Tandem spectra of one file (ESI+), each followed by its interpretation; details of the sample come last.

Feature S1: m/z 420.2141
Mz 57.0710 Int 10, Mz 71.0856 Int 7 "C5H11+", Mz 129.0119 Int 10, Mz 139.0003 Int 10 "C4H4NaO4+", Mz 149.0210 Int 63 "C6H6NaO3+", Mz 150.0310 Int 27 "C9H5NNa+", Mz 171.1424 Int 4, Mz 185.0816 Int 17 "C9H13O4+", Mz 420.2151 Int 100 "C24H31NNaO4+ precursor".
-> Tentatively Diethylamino hydroxybenzoyl hexyl benzoate, CCCCCCOC(=O)c1ccccc1C(=O)c1ccc(N(CC)CC)cc1O (C24H31NO4, [M+Na]+). This scan alone may not settle the call. Confidence 0.65. RT = 33.0 min.
Structure candidates for C24H31NO4 [M+Na]+, most likely first: Diethylamino hydroxybenzoyl hexyl benzoate, CCCCCCOC(=O)c1ccccc1C(=O)c1ccc(N(CC)CC)cc1O (65%); other (35%)

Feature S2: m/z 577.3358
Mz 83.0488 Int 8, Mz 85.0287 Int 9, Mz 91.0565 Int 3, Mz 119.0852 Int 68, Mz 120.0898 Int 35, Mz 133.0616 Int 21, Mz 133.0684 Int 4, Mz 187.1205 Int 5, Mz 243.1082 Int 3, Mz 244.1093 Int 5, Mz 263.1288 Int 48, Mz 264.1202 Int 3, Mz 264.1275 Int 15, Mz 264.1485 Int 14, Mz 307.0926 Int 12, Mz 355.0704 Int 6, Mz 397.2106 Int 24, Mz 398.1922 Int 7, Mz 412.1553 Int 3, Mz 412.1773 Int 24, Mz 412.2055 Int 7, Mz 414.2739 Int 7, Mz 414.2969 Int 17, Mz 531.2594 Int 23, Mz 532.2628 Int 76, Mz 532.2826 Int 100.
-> Low-mass fragments fit 119.0852 C9H11+, 85.0287 C4H5O2+. No confident formula. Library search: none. RT = 33.5 min

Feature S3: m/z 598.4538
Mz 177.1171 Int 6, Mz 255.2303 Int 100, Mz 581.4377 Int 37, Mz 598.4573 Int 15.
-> Ion formula C30H64NO10+; adduct and structure open. This scan alone may not settle the call. RT = 33.3 min

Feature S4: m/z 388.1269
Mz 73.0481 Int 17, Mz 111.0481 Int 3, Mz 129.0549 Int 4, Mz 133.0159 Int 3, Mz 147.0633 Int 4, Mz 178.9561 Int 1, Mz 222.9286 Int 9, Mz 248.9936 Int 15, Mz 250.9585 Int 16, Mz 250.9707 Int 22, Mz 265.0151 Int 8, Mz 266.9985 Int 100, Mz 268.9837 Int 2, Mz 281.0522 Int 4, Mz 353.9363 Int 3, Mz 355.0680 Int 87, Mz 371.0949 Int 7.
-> Reads as siloxane background ion. Confidence 0.95. RT = 32.6 min

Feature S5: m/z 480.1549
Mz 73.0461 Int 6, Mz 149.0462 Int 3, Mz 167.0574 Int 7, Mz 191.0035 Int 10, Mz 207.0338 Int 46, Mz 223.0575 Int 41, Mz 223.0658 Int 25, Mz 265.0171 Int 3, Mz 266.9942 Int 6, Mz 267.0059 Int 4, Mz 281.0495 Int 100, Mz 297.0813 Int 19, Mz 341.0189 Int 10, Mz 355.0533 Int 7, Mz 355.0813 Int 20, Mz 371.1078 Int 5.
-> Reads as siloxane background ion. Confidence 0.95. RT = 33.0 min

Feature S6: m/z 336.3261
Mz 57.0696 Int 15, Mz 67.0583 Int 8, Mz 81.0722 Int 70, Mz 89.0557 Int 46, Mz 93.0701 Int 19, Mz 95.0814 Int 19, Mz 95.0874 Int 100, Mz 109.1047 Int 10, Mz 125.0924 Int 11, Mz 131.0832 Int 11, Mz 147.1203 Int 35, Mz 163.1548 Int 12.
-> Ion formula probably C22H42NO+. This spectrum alone may not be enough to confirm it. RT = 33.7 min

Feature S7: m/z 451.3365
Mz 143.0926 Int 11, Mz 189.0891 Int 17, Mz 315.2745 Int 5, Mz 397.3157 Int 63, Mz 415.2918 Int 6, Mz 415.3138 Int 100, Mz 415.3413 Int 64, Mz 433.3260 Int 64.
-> Neutral losses: H2O to 433.3260. Low-mass fragments fit 143.0926 C5H11N4O+. No confident formula. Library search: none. RT = 33.3 min

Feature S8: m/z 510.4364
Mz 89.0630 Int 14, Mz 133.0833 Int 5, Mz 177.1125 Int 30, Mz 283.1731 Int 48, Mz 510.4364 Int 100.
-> Ion formula probably C27H60NO7+. RT = 33.1 min

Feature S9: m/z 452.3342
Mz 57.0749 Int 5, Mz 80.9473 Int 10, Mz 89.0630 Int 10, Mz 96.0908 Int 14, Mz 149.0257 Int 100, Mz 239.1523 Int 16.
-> Ion C26H46NO5+, likely [M+NH4]+ of C26H42O5; structure open. RT = 32.8 min

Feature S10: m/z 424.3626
Mz 57.0717 Int 13, Mz 85.0999 Int 5, Mz 89.0540 Int 9, Mz 89.0637 Int 26, Mz 133.0874 Int 9, Mz 177.1093 Int 13, Mz 239.1444 Int 39, Mz 407.3372 Int 100 "C22H47O6+ (NH3 lost)".
-> Ion formula probably C22H50NO6+. This spectrum alone may not be enough to confirm it. Confidence 0.71. RT = 32.6 min.
Structure candidates for C22H46O6 [M+NH4]+, most likely first: Laureth-5, CCCCCCCCCCCCOCCOCCOCCOCCOCCO (48%); other (52%)

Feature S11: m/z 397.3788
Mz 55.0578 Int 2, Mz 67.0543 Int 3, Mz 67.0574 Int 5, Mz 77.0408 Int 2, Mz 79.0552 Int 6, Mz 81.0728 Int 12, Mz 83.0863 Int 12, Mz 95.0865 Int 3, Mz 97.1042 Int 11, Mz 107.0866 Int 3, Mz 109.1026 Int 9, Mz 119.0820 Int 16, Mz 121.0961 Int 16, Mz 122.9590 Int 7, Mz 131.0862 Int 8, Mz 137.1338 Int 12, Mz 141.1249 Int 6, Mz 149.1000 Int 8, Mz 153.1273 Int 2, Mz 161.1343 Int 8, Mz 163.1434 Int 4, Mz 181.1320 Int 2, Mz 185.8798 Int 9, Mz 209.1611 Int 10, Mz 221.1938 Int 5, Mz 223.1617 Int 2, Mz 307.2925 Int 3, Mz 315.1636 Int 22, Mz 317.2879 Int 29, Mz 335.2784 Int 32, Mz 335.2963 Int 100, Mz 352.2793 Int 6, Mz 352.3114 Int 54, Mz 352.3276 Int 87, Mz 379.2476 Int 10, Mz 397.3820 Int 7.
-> Low-mass fragments fit 131.0862 C10H11+, 83.0863 C6H11+, 79.0552 C6H7+. No confident formula. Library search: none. RT = 32.9 min

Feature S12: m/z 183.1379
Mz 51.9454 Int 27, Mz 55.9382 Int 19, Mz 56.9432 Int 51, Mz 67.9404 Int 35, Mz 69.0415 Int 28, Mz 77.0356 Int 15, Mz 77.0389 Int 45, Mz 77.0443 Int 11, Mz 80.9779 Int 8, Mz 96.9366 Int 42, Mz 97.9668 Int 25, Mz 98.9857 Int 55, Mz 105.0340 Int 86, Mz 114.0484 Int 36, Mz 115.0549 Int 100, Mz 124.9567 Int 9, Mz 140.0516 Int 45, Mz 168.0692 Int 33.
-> No confident formula. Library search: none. RT = 33.2 min

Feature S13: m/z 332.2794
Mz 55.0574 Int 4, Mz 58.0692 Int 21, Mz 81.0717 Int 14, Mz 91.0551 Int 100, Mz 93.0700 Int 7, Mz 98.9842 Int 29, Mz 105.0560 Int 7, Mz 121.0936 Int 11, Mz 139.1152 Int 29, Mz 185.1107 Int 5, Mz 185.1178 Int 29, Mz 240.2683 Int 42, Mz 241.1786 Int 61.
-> Ion formula C18H38NO4+; adduct and structure open. RT = 33.7 min

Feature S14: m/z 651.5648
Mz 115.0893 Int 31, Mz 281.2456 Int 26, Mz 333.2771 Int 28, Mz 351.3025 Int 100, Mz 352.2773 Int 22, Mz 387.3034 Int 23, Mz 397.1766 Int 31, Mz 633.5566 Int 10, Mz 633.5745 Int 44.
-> Ion formula probably C39H75N2O5+. This scan alone may not settle the call. RT = 33.7 min

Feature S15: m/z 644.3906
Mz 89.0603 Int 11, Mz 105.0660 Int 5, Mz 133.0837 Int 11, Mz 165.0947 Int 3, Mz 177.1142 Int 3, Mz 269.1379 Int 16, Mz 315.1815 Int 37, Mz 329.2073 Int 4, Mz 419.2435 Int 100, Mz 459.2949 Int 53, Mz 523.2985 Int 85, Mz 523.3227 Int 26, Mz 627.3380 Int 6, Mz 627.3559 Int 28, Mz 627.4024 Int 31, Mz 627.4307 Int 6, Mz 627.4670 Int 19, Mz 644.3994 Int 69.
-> Low-mass fragments fit 105.0660 C3H9N2O2+, 89.0603 C4H9O2+. No confident formula. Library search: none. RT = 32.8 min

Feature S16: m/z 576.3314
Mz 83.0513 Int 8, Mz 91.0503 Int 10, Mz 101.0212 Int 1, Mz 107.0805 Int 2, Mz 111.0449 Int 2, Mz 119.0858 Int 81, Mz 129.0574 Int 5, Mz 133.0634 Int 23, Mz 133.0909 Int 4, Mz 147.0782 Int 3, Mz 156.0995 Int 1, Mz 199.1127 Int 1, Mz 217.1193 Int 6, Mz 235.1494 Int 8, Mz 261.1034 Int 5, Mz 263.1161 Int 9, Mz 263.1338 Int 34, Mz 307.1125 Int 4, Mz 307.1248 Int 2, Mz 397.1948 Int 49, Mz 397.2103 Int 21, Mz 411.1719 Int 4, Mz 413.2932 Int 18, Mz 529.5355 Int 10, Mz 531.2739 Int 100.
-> Neutral losses: C2H7N to 531.2739. Low-mass fragments fit 119.0858 C9H11+. No confident formula. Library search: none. RT = 33.4 min

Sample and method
Source given for the study: vinegar
Mass spectrometer: Agilent 5977B,  TripleTOF5600
Material: commercial vinegar
Study: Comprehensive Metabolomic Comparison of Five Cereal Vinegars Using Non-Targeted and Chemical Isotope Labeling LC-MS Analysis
Keywords: GC-MS, LC-MS
MassIVE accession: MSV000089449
